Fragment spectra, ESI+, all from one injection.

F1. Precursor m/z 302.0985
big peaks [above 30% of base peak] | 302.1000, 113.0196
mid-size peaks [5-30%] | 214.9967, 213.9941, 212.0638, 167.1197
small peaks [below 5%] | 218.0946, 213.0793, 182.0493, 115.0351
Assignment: Formula candidates: C14H15F3NO3+, score 0.12. Eluted at 1.1 min.

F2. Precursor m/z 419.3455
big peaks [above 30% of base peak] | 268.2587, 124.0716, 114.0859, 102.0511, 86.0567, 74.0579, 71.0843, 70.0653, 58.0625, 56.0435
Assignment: Low-mass fragments fit 71.0843 C5H11+, 70.0653 C4H8N+. Eluted at 2.1 min.

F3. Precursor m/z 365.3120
big peaks [above 30% of base peak] | 202.0299, 83.0859 [C6H11+], 70.0638 [C4H8N+]
mid-size peaks [5-30%] | 279.6029
Assignment: C20H42N2NaO2+; most likely C20H42N2O2 as [M+Na]+. No structure assigned. This ion alone may not settle the call. Eluted at 2.3 min.

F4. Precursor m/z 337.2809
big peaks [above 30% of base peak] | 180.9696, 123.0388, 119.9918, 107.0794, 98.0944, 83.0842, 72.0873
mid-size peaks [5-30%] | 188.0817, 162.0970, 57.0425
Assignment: Ion formula C18H38N2NaO2+; adduct and structure open. This ion alone may not settle the call. Some main peaks are unassigned, so the spectrum may be mixed. Eluted at 2.0 min.

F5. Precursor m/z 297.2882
big peaks [above 30% of base peak] | 70.0634 [C4H8N+], 68.0489 [C4H6N+]
mid-size peaks [5-30%] | 141.0989, 141.0679, 129.0954, 97.0755 [C5H9N2+], 83.0692, 71.0828, 71.0703, 57.0693 [C4H9+]
Assignment: Best ion formula, uncertain: C18H37N2O+. This ion alone may not settle the call. Eluted at 2.2 min.

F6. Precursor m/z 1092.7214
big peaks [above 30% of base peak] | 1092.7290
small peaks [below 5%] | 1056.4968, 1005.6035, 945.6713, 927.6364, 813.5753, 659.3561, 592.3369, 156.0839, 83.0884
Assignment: Unassigned. Eluted at 3.1 min.

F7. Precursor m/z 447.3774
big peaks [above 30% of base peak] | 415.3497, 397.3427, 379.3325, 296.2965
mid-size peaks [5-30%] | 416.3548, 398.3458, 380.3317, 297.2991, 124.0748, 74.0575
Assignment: Mass differences fit CH4O to 415.3497. Eluted at 2.3 min.

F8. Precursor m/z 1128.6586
big peaks [above 30% of base peak] | 1112.6616, 1083.6442 [C53H91N6O17+ (CH3NO lost)], 688.3948, 357.0625, 355.0635, 341.0139, 281.0554, 221.0783, 95.0824, 59.0490 [C3H7O+]
Assignment: Best ion formula, uncertain: C54H94N7O18+. Eluted at 3.3 min.
Chance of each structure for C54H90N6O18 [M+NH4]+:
valinomycin, CC1OC(=O)C(C(C)C)N=C(O)C(C(C)C)OC(=O)C(C(C)C)N=C(O)C(C)OC(=O)C(C(C)C)N=C(O)C(C(C)C)OC(=O)C(C(C)C)N=C(O)C(C)OC(=O)C(C(C)C)N=C(O)C(C(C)C)OC(=O)C(C(C)C)N=C1O: 0.30
other: 0.70

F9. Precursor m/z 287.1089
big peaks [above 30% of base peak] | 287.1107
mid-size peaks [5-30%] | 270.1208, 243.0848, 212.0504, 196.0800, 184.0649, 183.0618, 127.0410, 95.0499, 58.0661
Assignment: Low-mass fragments fit 58.0661 C3H8N+. Eluted at 0.9 min.

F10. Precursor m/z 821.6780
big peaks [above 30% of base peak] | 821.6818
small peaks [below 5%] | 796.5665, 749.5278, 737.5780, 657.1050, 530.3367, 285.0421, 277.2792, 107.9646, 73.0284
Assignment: Low-mass fragments fit 73.0284 C3H5O2+. Eluted at 3.0 min.

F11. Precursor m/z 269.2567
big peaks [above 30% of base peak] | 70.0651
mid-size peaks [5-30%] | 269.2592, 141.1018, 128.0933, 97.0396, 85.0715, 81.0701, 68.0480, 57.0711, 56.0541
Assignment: Formula candidates: C16H33N2O+, score 0.54. The first would be C16H32N2O as [M+H]+. If C16H33N2O+: assigned ions: 141.1018 C7H13N2O+, 81.0701 C6H9+, 70.0651 C4H8N+, 68.0480 C4H6N+, 57.0711 C4H9+. Eluted at 1.9 min.

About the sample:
Sample origin: Antarctic bacteria
MS platform: Agilent QTOF
Treatment: untreated control
Medium: CGA
Dataset: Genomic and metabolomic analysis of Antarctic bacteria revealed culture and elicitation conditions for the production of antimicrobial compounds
Keywords: Metabolome, Antarctic, Bacteria
Repository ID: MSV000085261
